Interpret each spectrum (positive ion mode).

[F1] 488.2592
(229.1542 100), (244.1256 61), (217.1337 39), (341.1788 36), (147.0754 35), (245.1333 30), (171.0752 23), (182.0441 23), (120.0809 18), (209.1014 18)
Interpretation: Tentative composition C21H38N5O6S+. This spectrum alone may not be enough to confirm it. (p = 0.57). RT 119 s.
Fragment ions: 120.0809 C8H10N+ | 147.0754 C5H11N2O3+ | 171.0752 C7H11N2O3+ | 217.1337 C13H17N2O+ | 229.1542 C11H21N2O3+ | 244.1256 C5H18N5O6+

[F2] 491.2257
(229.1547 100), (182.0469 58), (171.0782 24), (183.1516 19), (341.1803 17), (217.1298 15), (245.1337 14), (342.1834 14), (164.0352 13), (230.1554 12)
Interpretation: Tentative composition C20H35N4O8S+. (p = 0.64). RT 120 s.
Fragment ions: 164.0352 C8H6NO3+ | 171.0782 C7H11N2O3+ | 217.1298 C8H17N4O3+ | 229.1547 C11H21N2O3+

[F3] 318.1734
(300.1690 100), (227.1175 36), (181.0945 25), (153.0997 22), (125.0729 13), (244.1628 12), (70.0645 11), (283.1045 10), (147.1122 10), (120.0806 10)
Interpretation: Tentative composition C18H24NO4+. This scan alone may not settle the call. Much of the strong signal is not assigned to this ion. RT 124 s.

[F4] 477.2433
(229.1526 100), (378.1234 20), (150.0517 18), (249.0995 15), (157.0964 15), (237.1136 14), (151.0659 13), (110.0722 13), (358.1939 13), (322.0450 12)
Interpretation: Likely formula C20H36N4O7S ([M+H]+, ion C20H37N4O7S+). This scan alone may not settle the call. (p = 0.73). RT 124 s.
Fragment ions: 110.0722 C5H8N3+ | 150.0517 C3H8N3O4+ | 157.0964 C7H13N2O2+ | 229.1526 C11H21N2O3+ | 358.1939 C16H28N3O6+

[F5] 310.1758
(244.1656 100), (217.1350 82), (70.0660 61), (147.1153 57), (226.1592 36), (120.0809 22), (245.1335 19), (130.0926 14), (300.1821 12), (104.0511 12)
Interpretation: Tentative composition C19H21FN3+. This scan alone may not settle the call. RT 141 s.

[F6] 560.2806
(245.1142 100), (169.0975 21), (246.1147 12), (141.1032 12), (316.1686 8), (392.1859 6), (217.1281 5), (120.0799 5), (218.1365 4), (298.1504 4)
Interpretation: [M+H]+ of C27H37N5O8; probably CC(N)C(=O)N1CCCC1C(=O)NC(Cc1ccccc1)C(=O)N1CCCC1C(=O)NC(CCC(=O)O)C(=O)O or a near isomer. (p = 0.76). RT 141 s.
Structure candidates for C27H37N5O8 [M+H]+, most likely first: CC(N)C(=O)N1CCCC1C(=O)NC(Cc1ccccc1)C(=O)N1CCCC1C(=O)NC(CCC(=O)O)C(=O)O (76%) | not listed (24%)
Fragment ions: 120.0799 C8H10N+ | 141.1032 C7H13N2O+ | 169.0975 C8H13N2O2+ | 217.1281 C8H17N4O3+

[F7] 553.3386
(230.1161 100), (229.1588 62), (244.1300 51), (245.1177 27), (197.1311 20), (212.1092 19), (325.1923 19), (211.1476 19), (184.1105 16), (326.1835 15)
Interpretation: Likely formula C26H44N6O7 ([M+H]+, ion C26H45N6O7+). This scan alone may not settle the call. (p = 0.75). RT 144 s.
Structure candidates for C26H44N6O7 [M+H]+, most likely first: CC(C)CC(N)C(=O)N1CCCC1C(=O)NC(C(=O)N1CCCC1C(=O)NC(CCC(N)=O)C(=O)O)C(C)C (27%) | CCC(C)C(N)C(=O)N1CCCC1C(=O)NC(C(=O)N1CCCC1C(=O)NC(CCC(N)=O)C(=O)O)C(C)C (in silico) (6%) | not listed (67%)
Fragment ions: 184.1105 C13H14N+ | 197.1311 C15H17+ | 211.1476 C16H19+ | 212.1092 C14H14NO+ | 229.1588 C16H21O+ | 244.1300 C10H18N3O4+ | 326.1835 C14H24N5O4+

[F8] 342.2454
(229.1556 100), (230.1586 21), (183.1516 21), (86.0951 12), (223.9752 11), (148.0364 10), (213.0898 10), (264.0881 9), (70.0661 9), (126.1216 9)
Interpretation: Tentative composition C22H32NO2+. This scan alone may not settle the call. Much of the strong signal is not assigned to this ion. RT 145 s.

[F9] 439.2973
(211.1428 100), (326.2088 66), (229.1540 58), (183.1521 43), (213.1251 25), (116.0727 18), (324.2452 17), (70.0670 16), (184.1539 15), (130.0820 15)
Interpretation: Likely formula C22H38N4O5 ([M+H]+, ion C22H39N4O5+). This scan alone may not settle the call. (p = 0.72). RT 145 s.
Structure candidates for C22H38N4O5 [M+H]+, most likely first: CCC(C)C(N)C(=O)N1CCCC1C(=O)NC(CC(C)C)C(=O)N1CCCC1C(=O)O (in silico) (5%) | CC(C)CC(N)C(=O)N1CCCC1C(=O)NC(CC(C)C)C(=O)N1CCCC1C(=O)O (in silico) (4%) | CCC(C)C(NC(=O)C1CCCN1C(=O)C(N)CC(C)C)C(=O)N1CCCC1C(=O)O (in silico) (3%) | not listed (88%)
Fragment ions: 70.0670 C4H8N+ | 211.1428 C11H19N2O2+ | 229.1540 C11H21N2O3+ | 324.2452 C21H30N3+

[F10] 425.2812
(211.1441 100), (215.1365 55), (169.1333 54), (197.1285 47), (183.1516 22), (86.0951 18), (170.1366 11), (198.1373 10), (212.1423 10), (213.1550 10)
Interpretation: Likely formula C21H36N4O5 ([M+H]+, ion C21H37N4O5+). This scan alone may not settle the call. (p = 0.75). RT 148 s.
Structure candidates for C21H36N4O5 [M+H]+, most likely first: CC(C)CC(N)C(=O)N1CCCC1C(=O)NC(C(=O)N1CCCC1C(=O)O)C(C)C (in silico) (10%) | CCC(C)C(N)C(=O)N1CCCC1C(=O)NC(C(=O)N1CCCC1C(=O)O)C(C)C (in silico) (3%) | not listed (87%)
Fragment ions: 86.0951 C5H12N+ | 169.1333 C9H17N2O+ | 197.1285 C10H17N2O2+ | 211.1441 C11H19N2O2+ | 212.1423 C15H18N+ | 215.1365 C10H19N2O3+

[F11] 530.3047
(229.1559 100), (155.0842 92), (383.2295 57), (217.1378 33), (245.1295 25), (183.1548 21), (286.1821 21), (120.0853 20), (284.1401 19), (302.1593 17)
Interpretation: Tentatively CCC(C)C(NC(=O)C1CCCN1C(=O)CNC(=O)C1CCCN1C(=O)C(N)Cc1ccccc1)C(=O)O or a related isomer (C27H39N5O6, [M+H]+). Likely class: Polypeptides. This scan alone may not settle the call. (p = 0.52). RT 160 s.
Structure candidates for C27H39N5O6 [M+H]+, most likely first: CCC(C)C(NC(=O)C1CCCN1C(=O)CNC(=O)C1CCCN1C(=O)C(N)Cc1ccccc1)C(=O)O (33%) | CC(C)CC(NC(=O)C1CCCN1C(=O)CNC(=O)C1CCCN1C(=O)C(N)Cc1ccccc1)C(=O)O (in silico) (7%) | CCC(C)C(NC(=O)C1CCCN1C(=O)C(Cc1ccccc1)NC(=O)C1CCCN1C(=O)CN)C(=O)O (3%) | not listed (57%)
Fragment ions: 155.0842 C12H11+ | 229.1559 C11H21N2O3+ | 286.1821 C18H24NO2+

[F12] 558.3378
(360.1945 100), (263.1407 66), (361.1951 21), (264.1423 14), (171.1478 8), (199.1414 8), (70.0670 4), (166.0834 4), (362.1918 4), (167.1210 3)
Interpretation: Tentative composition C28H44N7O5+. Another ion of the same compound would help confirm this. (p = 0.69). RT 162 s.
Fragment ions: 360.1945 C19H26N3O4+

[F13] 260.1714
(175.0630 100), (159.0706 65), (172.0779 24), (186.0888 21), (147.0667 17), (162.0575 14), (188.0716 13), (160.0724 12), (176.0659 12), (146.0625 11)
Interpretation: Reads as calcium adduct ion (CaC15H26N+). This scan alone may not settle the call. (p = 0.80). RT 228 s.

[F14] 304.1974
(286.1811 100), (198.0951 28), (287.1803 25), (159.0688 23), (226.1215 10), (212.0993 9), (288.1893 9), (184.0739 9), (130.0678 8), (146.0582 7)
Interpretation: Reads as calcium adduct ion (CaC17H30NO+). (p = 0.57). RT 238 s.

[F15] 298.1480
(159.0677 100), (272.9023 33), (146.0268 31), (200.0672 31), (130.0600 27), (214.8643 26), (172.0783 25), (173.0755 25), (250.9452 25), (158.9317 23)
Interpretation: Tentative composition C18H20NO3+. This scan alone may not settle the call. RT 249 s.

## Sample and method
Source: Pseudomonas aeruginosa
MS platform: microTOF LC
Preparation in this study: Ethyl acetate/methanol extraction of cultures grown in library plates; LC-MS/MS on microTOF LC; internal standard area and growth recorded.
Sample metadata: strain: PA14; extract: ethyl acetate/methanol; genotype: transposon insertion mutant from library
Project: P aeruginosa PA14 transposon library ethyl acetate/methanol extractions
